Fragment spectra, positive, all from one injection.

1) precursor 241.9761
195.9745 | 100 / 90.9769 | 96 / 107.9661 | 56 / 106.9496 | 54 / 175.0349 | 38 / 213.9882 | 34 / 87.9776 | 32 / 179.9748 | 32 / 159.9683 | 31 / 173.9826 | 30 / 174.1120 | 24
Tentative composition C10H6KNO2P+. This scan alone may not settle the call. Observed at 614 s.

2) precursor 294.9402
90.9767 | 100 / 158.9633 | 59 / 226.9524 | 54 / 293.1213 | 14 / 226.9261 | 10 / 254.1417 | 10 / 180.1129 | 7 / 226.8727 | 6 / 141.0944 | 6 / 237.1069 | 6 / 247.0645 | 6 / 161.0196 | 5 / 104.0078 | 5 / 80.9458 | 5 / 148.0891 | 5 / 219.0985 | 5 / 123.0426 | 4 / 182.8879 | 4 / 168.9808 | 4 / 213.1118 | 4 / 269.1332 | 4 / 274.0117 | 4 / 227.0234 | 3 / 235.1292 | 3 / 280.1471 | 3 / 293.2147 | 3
Likely inorganic or metal-containing ion. Observed at 614 s.

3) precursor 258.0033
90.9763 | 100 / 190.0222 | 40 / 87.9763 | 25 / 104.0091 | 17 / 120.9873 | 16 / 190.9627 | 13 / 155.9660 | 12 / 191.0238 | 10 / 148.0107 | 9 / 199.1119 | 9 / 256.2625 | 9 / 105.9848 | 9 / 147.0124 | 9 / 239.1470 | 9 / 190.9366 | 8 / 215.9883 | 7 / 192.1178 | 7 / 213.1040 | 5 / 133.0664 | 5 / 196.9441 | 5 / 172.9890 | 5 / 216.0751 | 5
Likely inorganic or metal-containing ion. Observed at 615 s.

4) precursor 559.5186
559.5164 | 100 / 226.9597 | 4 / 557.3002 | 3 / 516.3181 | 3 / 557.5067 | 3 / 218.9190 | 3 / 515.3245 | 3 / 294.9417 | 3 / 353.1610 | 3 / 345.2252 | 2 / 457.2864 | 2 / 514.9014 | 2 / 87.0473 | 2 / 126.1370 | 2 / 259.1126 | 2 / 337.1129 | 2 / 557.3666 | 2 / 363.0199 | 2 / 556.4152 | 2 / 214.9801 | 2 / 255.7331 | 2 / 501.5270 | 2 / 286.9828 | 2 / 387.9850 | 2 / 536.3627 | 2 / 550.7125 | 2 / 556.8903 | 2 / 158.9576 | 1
Tentative composition C34H68N2NaO2+. Another ion of the same compound would help confirm this. Observed at 619 s.

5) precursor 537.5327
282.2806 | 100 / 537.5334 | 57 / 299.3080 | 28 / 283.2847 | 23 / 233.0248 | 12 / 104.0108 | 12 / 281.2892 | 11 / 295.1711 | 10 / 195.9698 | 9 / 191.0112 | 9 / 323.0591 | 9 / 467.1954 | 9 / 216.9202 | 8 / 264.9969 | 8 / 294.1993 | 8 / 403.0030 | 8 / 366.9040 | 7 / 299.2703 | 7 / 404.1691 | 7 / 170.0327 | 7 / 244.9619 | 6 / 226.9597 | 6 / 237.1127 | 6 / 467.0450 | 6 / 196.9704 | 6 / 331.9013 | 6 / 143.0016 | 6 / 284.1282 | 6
Tentative composition C34H69N2O2+. This scan alone may not settle the call. Observed at 620 s.
Annotated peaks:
282.2806 C18H36NO+
299.2703 C17H35N2O2+
299.3080 C18H39N2O+
537.5334 precursor
Candidates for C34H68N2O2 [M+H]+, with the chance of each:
22% N-[2-(hexadecanoylamino)ethyl]hexadecanamide, CCCCCCCCCCCCCCCC(=O)NCCNC(=O)CCCCCCCCCCCCCCC
8% 2-hexyl-N-[2-(2-hexyldecanoylamino)ethyl]decanamide, CCCCCCCCC(CCCCCC)C(=O)NCCNC(=O)C(CCCCCC)CCCCCCCC
70% none of these

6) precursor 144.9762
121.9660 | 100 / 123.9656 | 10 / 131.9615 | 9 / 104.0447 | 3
Likely inorganic or metal-containing ion. Observed at 621 s.

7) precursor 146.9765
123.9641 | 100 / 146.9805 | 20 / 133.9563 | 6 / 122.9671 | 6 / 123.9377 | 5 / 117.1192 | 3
Likely inorganic or metal-containing ion. Observed at 622 s.

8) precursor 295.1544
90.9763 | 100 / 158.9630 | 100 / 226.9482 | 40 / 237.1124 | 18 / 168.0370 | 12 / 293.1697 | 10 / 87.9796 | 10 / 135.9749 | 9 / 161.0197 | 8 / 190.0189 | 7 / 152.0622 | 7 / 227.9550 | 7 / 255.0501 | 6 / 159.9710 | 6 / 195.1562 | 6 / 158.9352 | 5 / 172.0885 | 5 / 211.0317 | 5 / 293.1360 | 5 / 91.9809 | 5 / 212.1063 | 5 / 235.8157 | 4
Likely inorganic or metal-containing ion. Observed at 629 s.

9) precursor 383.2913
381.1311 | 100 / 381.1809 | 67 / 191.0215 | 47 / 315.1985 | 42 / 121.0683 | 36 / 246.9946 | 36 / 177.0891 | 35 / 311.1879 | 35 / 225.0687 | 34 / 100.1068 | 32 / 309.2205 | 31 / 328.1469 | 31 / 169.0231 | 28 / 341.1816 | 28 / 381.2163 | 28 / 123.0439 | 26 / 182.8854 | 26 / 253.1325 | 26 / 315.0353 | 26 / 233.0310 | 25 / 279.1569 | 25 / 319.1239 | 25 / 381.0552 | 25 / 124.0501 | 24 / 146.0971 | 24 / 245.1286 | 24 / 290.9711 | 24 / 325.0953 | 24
Small ions: 169.0231 C6H5N2O4+, 146.0971 C10H12N+. Observed at 630 s.

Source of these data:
Acquired on: impact
Study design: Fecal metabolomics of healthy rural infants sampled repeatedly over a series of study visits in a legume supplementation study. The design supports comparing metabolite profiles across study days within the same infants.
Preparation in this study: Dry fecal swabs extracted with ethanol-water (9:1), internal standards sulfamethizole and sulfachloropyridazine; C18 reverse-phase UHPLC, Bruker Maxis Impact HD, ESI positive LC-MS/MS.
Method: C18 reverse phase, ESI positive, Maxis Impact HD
Run type: standard
Dataset: Malawi Legume Study
Keywords: Stool, metabolomics
